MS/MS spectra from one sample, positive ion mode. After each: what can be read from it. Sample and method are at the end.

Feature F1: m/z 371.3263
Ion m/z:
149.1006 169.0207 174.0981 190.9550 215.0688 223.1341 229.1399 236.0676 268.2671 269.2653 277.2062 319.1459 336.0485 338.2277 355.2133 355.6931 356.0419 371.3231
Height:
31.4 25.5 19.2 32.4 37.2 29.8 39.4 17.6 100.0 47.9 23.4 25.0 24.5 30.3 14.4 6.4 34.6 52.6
Tentative composition C21H43N2O3+. A better scan would help confirm this. Some main peaks are unassigned, so the spectrum may be mixed. Eluted at 5.5 min.

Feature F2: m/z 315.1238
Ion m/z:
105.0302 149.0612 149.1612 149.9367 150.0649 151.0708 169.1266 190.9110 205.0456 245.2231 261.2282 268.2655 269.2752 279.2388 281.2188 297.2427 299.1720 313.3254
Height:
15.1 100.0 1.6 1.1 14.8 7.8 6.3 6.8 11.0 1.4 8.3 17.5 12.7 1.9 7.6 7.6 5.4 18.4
Ion formula C18H19O5+; adduct and structure open. A better scan would help confirm this. Some main peaks are unassigned, so the spectrum may be mixed. Eluted at 5.6 min.

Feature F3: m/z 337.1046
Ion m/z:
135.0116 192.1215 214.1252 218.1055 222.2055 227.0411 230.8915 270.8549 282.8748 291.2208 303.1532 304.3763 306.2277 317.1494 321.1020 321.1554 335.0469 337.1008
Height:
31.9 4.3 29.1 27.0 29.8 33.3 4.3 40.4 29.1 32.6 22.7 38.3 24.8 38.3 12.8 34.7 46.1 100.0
Tentative composition C18H18NaO5+. Another ion of the same compound would help confirm this. Some main peaks are unassigned, so the spectrum may be mixed. Eluted at 5.7 min.

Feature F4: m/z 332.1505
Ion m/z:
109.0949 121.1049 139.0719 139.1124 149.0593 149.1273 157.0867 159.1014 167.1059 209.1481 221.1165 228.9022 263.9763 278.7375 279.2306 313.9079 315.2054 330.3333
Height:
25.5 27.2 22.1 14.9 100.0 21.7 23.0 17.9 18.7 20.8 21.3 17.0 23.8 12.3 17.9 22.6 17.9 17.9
Tentative composition C18H22NO5+. A better scan would help confirm this. Eluted at 5.8 min.

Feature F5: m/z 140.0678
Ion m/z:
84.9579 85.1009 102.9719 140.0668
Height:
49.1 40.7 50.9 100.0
Tentative composition C5H11NNaO2+. Another ion of the same compound would help confirm this. Eluted at 5.8 min.

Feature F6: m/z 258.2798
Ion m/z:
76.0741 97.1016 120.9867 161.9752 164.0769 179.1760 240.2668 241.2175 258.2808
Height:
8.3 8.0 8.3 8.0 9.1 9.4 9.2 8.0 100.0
Tentative composition C16H36NO+. Eluted at 5.9 min.

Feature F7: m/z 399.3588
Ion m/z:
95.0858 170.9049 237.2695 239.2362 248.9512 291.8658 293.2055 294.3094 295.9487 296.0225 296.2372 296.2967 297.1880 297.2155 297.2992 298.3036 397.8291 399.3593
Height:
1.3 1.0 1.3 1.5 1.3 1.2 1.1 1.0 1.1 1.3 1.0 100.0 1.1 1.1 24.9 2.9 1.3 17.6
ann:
- - - - - - - - - - - [C19H38NO+] - - - - - [C23H47N2O3+ (precursor)]
[M+H]+ of C23H46N2O3; probably pendecamaine, CCCCCCCCCCCCCCCC(=O)NCCC[N+](C)(C)CC(=O)[O-] or a near isomer. A better scan would help confirm this. Eluted at 6.0 min.
Candidates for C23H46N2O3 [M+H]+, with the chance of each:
pendecamaine, CCCCCCCCCCCCCCCC(=O)NCCC[N+](C)(C)CC(=O)[O-] 75%
none of these 25%

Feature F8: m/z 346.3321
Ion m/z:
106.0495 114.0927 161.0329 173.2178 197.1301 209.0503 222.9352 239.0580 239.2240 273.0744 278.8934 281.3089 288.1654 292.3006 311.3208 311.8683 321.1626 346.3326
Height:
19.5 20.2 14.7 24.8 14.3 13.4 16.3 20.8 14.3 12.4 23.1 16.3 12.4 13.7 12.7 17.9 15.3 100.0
Ion formula C20H44NO3+; adduct and structure open. A better scan would help confirm this. Eluted at 6.1 min.

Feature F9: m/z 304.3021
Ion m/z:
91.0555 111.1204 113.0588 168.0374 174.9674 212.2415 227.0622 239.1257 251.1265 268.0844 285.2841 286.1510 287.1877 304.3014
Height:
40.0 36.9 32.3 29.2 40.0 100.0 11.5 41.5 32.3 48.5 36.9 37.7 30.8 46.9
Ion formula C21H38N+; adduct and structure open. A better scan would help confirm this. Some main peaks are unassigned, so the spectrum may be mixed. Eluted at 6.1 min.

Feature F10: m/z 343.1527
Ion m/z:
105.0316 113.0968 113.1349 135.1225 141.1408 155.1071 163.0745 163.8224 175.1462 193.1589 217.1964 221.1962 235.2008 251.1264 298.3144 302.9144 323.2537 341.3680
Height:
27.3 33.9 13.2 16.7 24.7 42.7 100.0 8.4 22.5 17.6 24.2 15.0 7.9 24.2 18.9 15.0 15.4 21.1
[M+H]+ of C20H22O5; best candidate, uncertain: Di(propylene glycol) dibenzoate, CC(COCC(C)OC(=O)c1ccccc1)OC(=O)c1ccccc1. Eluted at 6.1 min.

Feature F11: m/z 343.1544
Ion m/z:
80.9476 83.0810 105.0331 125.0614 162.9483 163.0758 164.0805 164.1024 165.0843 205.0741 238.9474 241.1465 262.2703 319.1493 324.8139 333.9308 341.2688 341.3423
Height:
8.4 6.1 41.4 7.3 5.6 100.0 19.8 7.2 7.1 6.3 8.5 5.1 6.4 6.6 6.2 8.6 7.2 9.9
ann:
- - [C7H5O+] - - [C10H11O2+] - - - - - - - - - - - -
[M+H]+ of C20H22O5; best candidate, uncertain: Di(propylene glycol) dibenzoate, CC(COCC(C)OC(=O)c1ccccc1)OC(=O)c1ccccc1. A better scan would help confirm this. Eluted at 6.1 min.
Candidates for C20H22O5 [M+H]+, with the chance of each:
Di(propylene glycol) dibenzoate, CC(COCC(C)OC(=O)c1ccccc1)OC(=O)c1ccccc1 56%
2-(2-benzoyloxypropoxy)propyl benzoate, CC(COC(=O)c1ccccc1)OCC(C)OC(=O)c1ccccc1 7%
3-(3-benzoyloxypropoxy)propyl benzoate, O=C(OCCCOCCCOC(=O)c1ccccc1)c1ccccc1 5%
none of these 32%

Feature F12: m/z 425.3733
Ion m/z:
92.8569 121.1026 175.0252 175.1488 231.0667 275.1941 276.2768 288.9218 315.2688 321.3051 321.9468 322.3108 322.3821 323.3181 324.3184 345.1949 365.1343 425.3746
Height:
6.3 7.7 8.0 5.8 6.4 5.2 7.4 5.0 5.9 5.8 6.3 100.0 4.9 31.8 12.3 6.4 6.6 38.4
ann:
- - - [C13H19+] - - - - [C22H35O+] - - [C21H40NO+] - - - - - [C25H49N2O3+ (precursor)]
Tentative composition C25H49N2O3+. Eluted at 6.1 min.
Candidates, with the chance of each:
CCCCCCCCC=CCCCCCCCC(=O)NCCC[N+](C)(C)CC(=O)[O-] as [M+H]+ 38%
CCCCCCCCC=CCCCCCCCC(=O)NCCC[N+](C)(C)CC(=O)O as [M]+ 6%
none of these 56%

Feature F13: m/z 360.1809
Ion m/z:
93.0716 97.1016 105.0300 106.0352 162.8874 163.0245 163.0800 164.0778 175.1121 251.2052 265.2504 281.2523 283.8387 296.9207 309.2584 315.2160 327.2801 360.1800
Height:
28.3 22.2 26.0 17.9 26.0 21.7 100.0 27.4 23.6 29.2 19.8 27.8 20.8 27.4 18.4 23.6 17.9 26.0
Tentative composition C20H26NO5+. A better scan would help confirm this. Some main peaks are unassigned, so the spectrum may be mixed. Eluted at 6.2 min.

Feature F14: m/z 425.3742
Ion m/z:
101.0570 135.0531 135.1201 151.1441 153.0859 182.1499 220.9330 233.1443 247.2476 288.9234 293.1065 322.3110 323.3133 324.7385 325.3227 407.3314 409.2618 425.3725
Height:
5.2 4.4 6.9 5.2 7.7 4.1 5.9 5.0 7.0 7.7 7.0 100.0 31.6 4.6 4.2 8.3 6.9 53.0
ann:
- - - - - - - - - - - [C21H40NO+] - - [C20H41N2O+] - - [C25H49N2O3+ (precursor)]
Tentative composition C25H49N2O3+. Likely class: Carboxylic acids and derivatives. Eluted at 6.2 min.
Candidates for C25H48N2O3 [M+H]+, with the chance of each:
CCCCCCCCC=CCCCCCCCC(=O)NCCC[N+](C)(C)CC(=O)[O-] 45%
none of these 55%

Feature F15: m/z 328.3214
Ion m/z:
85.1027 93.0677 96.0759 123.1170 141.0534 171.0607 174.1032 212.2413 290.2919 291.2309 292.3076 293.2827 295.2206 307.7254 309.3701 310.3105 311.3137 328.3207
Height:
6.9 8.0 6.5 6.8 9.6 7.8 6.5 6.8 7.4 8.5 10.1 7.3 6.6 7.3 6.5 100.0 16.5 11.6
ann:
- - - [C9H15+] - - - - - - - [C20H37O+] - - - [C20H40NO+] - [C20H42NO2+ (precursor)]
Ion C20H42NO2+, likely [M+H]+ of C20H41NO2; structure open. Eluted at 6.3 min.

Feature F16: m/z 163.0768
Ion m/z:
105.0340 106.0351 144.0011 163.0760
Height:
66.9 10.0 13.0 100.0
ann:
[C7H5O+] - - [C10H11O2+ (precursor)]
Ion C10H11O2+, likely [M+H]+ of C10H10O2; structure open. A better scan would help confirm this. Eluted at 6.3 min.
Candidates, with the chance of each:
Allyl benzoate, C=CCOC(=O)c1ccccc1 as [M+H]+ 39%
Benzoylacetone, CC(=O)CC(=O)c1ccccc1 as [M+H]+ 10%
2-hydroxypropyl benzoate, CC(O)COC(=O)c1ccccc1 as [M+H-H2O]+ 7%
none of these 44%

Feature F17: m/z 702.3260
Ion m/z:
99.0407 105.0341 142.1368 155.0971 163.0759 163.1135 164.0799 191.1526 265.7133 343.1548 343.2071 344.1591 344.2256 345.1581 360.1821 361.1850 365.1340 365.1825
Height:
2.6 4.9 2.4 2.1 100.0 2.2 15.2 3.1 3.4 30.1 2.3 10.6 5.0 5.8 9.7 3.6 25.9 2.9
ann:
- [C7H5O+] - - [C10H11O2+] - - - - [C20H23O5+] - - - - [C20H26NO5+] - [C29H17+] -
Ion C40H48NO10+, likely [2M+NH4]+ of C20H22O5; structure open. Another ion of the same compound would help confirm this. Eluted at 6.3 min.

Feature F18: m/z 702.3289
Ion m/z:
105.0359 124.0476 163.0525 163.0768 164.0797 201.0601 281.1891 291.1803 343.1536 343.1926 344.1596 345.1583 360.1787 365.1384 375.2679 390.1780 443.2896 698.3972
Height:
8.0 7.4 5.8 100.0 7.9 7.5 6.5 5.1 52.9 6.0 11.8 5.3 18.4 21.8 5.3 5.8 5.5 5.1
Tentative composition C40H48NO10+. Another ion of the same compound would help confirm this. Eluted at 6.3 min.

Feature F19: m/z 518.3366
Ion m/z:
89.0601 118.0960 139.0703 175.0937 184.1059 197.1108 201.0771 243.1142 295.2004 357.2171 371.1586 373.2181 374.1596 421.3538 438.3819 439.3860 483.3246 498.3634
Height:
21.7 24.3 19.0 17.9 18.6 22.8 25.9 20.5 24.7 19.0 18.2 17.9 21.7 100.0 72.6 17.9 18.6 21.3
Losses from the precursor: SO3 to 438.3819. Small ions: 118.0960 C4H12N3O+, 89.0601 C4H9O2+. Possible markers: 89.0601 (polyethylene glycol unit). No formula scored well. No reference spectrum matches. Eluted at 6.3 min.

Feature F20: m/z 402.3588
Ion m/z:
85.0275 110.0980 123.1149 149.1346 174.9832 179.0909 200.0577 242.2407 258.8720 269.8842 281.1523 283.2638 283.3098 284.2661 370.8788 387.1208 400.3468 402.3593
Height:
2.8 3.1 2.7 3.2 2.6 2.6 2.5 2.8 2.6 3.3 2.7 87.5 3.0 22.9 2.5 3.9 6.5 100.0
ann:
- - - - - - - - - - - [C18H35O2+] - - - - - [C23H48NO4+ (precursor)]
Tentatively 2-hexadecanoyloxyethyl-bis(2-hydroxyethyl)-methylazanium, CCCCCCCCCCCCCCCC(=O)OCC[N+](C)(CCO)CCO or a related isomer (C23H48NO4, [M]+). A better scan would help confirm this. Eluted at 6.4 min.
Candidates, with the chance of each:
2-hexadecanoyloxyethyl-bis(2-hydroxyethyl)-methylazanium, CCCCCCCCCCCCCCCC(=O)OCC[N+](C)(CCO)CCO as [M]+ 64%
2-[2-[2-(methylamino)ethoxy]ethoxy]ethyl hexadecanoate, CCCCCCCCCCCCCCCC(=O)OCCOCCOCCNC as [M+H]+ 3%
none of these 33%

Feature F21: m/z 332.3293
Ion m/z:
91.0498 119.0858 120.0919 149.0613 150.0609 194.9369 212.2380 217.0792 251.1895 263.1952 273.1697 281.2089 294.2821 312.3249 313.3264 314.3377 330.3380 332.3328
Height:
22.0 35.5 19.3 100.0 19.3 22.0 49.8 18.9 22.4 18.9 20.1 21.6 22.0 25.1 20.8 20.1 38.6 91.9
Ion formula C23H42N+; adduct and structure open. A better scan would help confirm this. Some main peaks are unassigned, so the spectrum may be mixed. Eluted at 6.4 min.

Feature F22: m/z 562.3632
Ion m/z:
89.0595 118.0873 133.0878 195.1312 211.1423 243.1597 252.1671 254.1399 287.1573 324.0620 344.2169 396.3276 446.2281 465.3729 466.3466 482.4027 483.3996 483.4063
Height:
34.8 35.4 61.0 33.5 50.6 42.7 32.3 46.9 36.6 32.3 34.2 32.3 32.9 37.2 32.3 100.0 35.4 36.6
Small ions: 118.0873 C5H12NO2+, 89.0595 C4H9O2+. Possible markers: 89.0595 (polyethylene glycol unit). No formula scored well. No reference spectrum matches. Eluted at 6.4 min.

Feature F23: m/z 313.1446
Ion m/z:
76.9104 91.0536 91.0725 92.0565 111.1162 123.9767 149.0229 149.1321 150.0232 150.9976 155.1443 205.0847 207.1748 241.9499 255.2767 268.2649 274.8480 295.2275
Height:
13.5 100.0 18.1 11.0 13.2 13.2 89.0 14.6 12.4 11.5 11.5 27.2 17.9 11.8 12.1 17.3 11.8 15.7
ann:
- [C7H7+] - - [C8H15+] - [C8H5O3+] [C11H17+] - - - [C12H13O3+] - - - - - -
Tentatively Benzyl butyl phthalate, CCCCOC(=O)c1ccccc1C(=O)OCc1ccccc1 or a related isomer (C19H20O4, [M+H]+). Likely class: Benzene and substituted derivatives. Eluted at 6.4 min.
Candidates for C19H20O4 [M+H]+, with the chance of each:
Benzyl butyl phthalate, CCCCOC(=O)c1ccccc1C(=O)OCc1ccccc1 56%
none of these 44%

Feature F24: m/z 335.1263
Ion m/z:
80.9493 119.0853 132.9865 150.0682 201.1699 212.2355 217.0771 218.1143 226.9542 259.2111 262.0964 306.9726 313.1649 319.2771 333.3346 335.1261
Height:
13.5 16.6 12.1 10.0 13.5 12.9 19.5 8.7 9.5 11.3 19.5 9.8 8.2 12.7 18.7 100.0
Tentative composition C19H20NaO4+. Another ion of the same compound would help confirm this. Eluted at 6.5 min.

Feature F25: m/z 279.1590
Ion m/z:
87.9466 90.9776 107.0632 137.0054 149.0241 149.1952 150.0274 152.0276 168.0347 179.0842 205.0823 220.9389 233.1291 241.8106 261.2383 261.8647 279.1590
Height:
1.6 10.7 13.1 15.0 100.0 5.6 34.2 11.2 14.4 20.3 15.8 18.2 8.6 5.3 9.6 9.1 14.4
Tentatively Dibutyl phthalate, CCCCOC(=O)c1ccccc1C(=O)OCCCC or a related isomer (C16H22O4, [M+H]+). Eluted at 6.5 min.

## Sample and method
Sample origin: Homo sapiens
Mass spectrometer: maXis
Sample metadata: time: week 1.5; treatment: no beauty products; clinical group: healthy; method: C18 positive ESI, maXis Q-TOF; material: skin swab, Foot
Title: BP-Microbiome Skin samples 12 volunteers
